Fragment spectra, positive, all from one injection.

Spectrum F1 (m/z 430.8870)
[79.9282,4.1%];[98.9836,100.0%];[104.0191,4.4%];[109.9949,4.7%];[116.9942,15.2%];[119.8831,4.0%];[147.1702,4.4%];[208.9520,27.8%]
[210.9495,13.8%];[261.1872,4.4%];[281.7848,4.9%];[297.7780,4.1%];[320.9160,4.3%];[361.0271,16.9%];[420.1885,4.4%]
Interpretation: Reads as inorganic or metal-containing ion. Eluted at 0.4 min.

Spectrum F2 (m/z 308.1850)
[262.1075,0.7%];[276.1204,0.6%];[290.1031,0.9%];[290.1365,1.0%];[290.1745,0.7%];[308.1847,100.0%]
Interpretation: Tentative composition C17H26NO4+. A better scan would help confirm this. Eluted at 0.7 min.

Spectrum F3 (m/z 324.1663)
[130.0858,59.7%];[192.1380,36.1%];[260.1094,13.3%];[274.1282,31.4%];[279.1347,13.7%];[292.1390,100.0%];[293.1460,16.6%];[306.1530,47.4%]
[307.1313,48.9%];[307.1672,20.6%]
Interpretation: Tentative composition C13H26NO8+. A better scan would help confirm this. Eluted at 0.6 min.
Annotated peaks: 130.0858 C6H12NO2+; 192.1380 C12H18NO+; 274.1282 C12H20NO6+ loss of CH6O2; 292.1390 C12H22NO7+ loss of CH4O; 306.1530 C13H24NO7+ loss of H2O

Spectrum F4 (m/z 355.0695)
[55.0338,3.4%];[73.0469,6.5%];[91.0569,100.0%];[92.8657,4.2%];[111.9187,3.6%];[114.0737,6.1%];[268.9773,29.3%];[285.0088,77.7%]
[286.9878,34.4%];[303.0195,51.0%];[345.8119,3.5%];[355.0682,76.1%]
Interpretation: Reads as siloxane background ion. A better scan would help confirm this. Eluted at 0.5 min.

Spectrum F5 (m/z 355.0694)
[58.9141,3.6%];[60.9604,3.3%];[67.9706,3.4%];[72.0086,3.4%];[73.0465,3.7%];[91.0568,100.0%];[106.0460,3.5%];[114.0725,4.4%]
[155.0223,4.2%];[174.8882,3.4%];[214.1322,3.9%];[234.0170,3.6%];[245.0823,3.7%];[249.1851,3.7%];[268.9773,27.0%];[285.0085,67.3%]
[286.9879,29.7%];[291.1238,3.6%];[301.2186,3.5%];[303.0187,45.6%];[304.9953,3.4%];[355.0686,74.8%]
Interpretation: Reads as siloxane background ion. A better scan would help confirm this. Eluted at 0.1 min.

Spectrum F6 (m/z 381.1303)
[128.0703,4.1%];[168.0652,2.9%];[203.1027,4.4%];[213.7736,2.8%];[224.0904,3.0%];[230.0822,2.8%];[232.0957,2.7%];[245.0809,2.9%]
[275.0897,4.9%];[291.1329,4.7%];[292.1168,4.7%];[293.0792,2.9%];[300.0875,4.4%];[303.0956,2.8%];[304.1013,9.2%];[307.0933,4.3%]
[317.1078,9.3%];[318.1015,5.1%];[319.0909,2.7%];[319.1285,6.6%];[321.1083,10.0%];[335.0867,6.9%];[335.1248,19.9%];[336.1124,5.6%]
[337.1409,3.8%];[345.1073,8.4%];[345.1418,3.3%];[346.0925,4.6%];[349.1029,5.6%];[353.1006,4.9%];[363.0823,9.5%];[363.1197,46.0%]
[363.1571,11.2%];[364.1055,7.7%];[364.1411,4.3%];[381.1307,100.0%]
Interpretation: Reads as metal adduct ion. Eluted at 0.9 min.

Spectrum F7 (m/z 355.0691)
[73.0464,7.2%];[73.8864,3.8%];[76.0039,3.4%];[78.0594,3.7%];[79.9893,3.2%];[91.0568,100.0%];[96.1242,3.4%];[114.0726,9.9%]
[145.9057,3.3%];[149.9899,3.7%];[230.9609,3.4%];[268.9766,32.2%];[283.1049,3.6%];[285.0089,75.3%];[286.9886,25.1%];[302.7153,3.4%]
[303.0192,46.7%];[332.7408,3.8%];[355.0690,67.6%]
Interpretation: Reads as siloxane background ion. A better scan would help confirm this. Eluted at 0.1 min.

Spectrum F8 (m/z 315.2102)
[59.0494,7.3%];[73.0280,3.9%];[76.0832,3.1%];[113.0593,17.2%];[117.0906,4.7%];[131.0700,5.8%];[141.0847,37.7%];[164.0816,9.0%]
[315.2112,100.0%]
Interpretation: Low-mass fragments fit 117.0906 C6H13O2+, 113.0593 C6H9O2+, 73.0280 C3H5O2+, 59.0494 C3H7O+. Eluted at 0.7 min.

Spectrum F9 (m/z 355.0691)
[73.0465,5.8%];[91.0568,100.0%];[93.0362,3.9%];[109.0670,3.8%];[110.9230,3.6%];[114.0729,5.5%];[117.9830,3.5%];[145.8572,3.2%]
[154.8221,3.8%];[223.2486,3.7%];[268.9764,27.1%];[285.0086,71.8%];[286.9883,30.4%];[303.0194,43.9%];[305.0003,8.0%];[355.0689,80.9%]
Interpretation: Reads as siloxane background ion. A better scan would help confirm this. Eluted at 0.3 min.

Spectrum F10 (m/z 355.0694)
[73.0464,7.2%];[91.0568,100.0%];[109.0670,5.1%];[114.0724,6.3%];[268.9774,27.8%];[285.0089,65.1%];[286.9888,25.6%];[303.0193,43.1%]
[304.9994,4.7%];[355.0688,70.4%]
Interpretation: Reads as siloxane background ion. A better scan would help confirm this. Eluted at 0.3 min.

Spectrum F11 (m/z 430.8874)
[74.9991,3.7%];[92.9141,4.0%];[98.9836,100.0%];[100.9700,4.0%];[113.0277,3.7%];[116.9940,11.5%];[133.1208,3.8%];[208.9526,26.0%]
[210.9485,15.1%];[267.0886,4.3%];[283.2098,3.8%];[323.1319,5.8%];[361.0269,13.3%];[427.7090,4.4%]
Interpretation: Reads as inorganic or metal-containing ion. Eluted at 0.3 min.

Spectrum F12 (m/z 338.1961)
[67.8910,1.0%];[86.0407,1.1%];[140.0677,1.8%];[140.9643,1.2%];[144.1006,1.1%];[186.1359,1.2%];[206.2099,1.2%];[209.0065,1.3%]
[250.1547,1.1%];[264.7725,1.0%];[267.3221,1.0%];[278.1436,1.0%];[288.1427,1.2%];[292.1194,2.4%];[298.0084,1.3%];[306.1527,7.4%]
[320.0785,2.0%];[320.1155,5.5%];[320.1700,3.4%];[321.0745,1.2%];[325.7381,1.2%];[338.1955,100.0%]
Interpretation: Tentative composition C18H28NO5+. This ion alone may not settle the call. Eluted at 0.8 min.

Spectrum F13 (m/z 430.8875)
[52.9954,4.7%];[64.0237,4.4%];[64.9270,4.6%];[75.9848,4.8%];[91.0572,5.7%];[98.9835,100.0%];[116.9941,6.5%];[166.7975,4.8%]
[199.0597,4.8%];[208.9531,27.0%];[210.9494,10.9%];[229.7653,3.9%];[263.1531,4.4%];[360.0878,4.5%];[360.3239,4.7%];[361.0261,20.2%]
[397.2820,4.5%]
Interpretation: Reads as inorganic or metal-containing ion. Eluted at 0.1 min.

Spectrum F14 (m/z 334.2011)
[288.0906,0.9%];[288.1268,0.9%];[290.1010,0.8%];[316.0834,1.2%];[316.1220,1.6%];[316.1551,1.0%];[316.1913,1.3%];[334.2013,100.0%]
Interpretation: Tentative composition C19H28NO4+. Eluted at 0.7 min.

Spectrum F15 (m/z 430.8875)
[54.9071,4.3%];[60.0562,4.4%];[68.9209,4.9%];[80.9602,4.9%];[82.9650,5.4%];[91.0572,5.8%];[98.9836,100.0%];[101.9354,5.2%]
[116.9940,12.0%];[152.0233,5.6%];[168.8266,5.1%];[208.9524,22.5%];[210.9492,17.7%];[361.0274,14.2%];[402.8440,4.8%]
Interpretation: Reads as inorganic or metal-containing ion. Eluted at 0.5 min.

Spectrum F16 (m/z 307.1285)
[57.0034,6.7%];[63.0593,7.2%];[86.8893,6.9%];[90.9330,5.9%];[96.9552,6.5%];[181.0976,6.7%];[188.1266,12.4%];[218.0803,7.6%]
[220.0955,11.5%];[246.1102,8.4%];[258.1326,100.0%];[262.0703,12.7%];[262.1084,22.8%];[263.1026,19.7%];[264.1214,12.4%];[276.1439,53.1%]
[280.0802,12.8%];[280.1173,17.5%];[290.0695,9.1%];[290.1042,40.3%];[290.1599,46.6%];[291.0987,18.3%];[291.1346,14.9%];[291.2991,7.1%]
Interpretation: Ion formula C15H19N2O5+; adduct and structure open. A better scan would help confirm this. Some main peaks are unassigned, so the spectrum may be mixed. Eluted at 0.9 min.

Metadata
Source given for the study: environmental samples
MS platform: Q Exactive
Study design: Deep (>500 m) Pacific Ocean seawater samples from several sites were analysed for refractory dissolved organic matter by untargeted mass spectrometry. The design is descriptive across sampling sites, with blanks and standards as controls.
This injection: setting: GOSHIP cruise, Pacific, deep water (>500 m); material: deep seawater dissolved organic matter
Project: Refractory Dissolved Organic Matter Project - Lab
Tags: dissolved organic matter
MassIVE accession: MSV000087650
